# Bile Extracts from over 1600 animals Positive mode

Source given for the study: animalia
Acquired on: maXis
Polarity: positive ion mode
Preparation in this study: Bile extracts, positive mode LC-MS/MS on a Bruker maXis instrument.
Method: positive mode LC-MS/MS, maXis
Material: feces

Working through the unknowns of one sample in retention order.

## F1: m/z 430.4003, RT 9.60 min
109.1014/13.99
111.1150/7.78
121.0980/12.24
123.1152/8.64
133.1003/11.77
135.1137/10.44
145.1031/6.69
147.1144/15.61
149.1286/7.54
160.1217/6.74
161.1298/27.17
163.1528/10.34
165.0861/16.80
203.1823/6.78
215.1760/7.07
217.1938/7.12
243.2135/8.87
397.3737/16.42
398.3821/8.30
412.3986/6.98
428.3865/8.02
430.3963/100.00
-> By mass alone: 111.1150 C8H15+, 109.1014 C8H13+.

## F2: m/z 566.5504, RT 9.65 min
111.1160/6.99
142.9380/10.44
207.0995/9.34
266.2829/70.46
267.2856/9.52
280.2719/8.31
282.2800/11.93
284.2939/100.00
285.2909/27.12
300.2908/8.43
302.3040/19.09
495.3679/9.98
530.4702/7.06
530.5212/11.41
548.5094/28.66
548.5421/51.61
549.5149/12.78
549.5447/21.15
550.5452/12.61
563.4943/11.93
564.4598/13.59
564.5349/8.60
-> Precursor loses H2O to 548.5421. Main product ions: 548.5421 C36H70NO2+, 302.3040 C18H40NO2+, 284.2939 C18H38NO+, 266.2829 C18H36N+. Probably Cer 36:1;O2, C36H71NO3, as [M+H]+. Estimated probability 0.74.

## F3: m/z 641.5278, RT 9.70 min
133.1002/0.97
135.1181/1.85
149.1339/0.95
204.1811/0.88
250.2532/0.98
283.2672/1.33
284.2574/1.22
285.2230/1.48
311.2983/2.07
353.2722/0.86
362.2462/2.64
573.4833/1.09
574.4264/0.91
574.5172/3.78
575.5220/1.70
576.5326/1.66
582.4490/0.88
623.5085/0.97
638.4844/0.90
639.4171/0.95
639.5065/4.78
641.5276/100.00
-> By mass alone: 149.1339 C11H17+, 135.1181 C10H15+.

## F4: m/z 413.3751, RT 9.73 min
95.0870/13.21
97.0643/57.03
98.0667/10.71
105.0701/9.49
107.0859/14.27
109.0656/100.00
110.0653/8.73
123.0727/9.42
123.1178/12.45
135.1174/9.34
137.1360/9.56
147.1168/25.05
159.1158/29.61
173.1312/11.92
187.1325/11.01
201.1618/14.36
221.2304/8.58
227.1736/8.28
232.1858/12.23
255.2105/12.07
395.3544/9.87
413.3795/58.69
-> Assigned ions: 159.1158 C12H15+, 147.1168 C11H15+, 109.0656 C7H9O+, 97.0643 C6H9O+. Ion formula probably C29H49O+. Estimated probability 0.66.

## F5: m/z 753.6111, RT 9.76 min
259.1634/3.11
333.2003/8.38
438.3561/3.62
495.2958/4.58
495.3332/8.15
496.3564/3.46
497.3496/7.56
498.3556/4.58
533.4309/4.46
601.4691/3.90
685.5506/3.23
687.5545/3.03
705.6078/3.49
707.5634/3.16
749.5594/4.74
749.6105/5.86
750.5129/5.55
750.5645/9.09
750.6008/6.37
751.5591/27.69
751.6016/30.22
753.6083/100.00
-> Precursor loses CH4S to 705.6078, C5H8 to 685.5506.

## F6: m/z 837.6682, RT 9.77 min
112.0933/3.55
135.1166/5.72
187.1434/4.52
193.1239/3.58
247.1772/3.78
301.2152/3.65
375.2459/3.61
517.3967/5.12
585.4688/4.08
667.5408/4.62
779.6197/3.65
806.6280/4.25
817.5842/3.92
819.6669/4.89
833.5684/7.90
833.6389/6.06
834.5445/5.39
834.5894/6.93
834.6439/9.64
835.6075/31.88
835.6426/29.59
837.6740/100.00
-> Precursor loses CH5N to 806.6280. Ion formula probably C47H93N2NaO6P+. The selected precursor is its M+2 isotope peak.

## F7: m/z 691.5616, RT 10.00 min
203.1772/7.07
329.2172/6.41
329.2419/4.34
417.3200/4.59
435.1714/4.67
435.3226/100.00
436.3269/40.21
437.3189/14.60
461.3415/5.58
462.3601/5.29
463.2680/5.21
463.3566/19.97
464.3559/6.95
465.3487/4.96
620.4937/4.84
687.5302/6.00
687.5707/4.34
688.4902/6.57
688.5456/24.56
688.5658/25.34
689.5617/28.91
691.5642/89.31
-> Peaks explained: 463.3566 C32H47O2+, 435.3226 C30H43O2+, 203.1772 C15H23+. Ion formula probably C46H75O4+.

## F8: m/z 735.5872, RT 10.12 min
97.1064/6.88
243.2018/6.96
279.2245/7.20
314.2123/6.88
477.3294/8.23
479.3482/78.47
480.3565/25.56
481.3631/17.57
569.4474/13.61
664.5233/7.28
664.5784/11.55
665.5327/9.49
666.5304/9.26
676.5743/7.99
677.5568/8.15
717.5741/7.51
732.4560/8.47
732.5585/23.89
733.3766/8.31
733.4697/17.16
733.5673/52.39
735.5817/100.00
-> Candidate ion formulas, none certain: C43H79N2O7+ 0.26.

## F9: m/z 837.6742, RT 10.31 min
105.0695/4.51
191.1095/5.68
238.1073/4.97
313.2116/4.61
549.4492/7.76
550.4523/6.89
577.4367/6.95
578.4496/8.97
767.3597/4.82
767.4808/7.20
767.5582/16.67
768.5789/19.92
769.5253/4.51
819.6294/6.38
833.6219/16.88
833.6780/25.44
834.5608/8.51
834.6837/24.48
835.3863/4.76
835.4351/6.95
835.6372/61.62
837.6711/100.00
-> Ion formula probably C47H93N2NaO6P+. The selected precursor is its M+2 isotope peak.

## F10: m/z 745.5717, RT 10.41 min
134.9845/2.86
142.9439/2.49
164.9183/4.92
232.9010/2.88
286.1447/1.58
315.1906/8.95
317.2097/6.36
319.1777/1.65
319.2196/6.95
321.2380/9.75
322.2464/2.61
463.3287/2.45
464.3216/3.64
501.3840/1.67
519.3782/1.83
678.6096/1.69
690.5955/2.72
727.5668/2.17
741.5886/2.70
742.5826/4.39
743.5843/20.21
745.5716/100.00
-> Precursor loses H2O to 727.5668.

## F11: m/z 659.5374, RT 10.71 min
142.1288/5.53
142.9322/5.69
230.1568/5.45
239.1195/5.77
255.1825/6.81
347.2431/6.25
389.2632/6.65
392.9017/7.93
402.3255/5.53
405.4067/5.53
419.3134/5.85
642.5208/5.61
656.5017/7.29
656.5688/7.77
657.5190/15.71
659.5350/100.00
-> Ion formula probably C40H76KO4+. This ion alone may not settle the call.

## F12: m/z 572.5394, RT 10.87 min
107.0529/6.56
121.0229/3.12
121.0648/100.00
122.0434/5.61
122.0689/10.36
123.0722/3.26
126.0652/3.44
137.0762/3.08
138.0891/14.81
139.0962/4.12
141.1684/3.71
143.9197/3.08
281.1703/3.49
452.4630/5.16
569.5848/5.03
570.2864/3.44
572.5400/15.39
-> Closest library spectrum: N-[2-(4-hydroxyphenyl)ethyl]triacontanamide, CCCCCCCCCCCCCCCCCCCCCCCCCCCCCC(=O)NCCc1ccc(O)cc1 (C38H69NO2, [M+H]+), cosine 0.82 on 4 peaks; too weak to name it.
